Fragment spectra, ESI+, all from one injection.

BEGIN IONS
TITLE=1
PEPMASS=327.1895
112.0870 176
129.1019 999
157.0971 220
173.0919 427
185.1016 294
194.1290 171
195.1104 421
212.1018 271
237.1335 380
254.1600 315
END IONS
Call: Fragments with one fitting formula: 129.1019 C6H13N2O+. Formula: undetermined. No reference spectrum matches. Elutes at 136 s.

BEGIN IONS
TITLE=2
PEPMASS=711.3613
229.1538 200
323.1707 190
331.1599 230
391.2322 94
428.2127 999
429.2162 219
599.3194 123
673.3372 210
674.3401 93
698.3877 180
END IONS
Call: Formula candidates: C42H51N2O8+ (81% of fragment height). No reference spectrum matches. Elutes at 346 s.

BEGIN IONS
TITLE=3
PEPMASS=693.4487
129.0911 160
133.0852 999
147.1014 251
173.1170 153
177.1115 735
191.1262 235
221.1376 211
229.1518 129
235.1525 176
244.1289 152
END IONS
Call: Fragments with one fitting formula: 173.1170 C9H17O3+, 147.1014 C7H15O3+, 133.0852 C6H13O3+, 129.0911 C7H13O2+. Formula: undetermined. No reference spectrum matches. Elutes at 412 s.

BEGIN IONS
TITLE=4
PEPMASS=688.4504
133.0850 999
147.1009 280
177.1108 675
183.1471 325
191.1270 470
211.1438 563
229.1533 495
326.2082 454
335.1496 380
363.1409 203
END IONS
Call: Fragments with one fitting formula: 147.1009 C7H15O3+. Formula: undetermined. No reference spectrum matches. Elutes at 432 s.

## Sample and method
Species: Cutibacterium acnes
Acquired on: maXis
This injection: material: culture supernatant XAD16 extract; method: C18 reversed phase, ESI positive, maXis Q-TOF; strain: KPA171202; treatment: monoculture; medium: BHI liquid medium; setting: anaerobic culture
Project: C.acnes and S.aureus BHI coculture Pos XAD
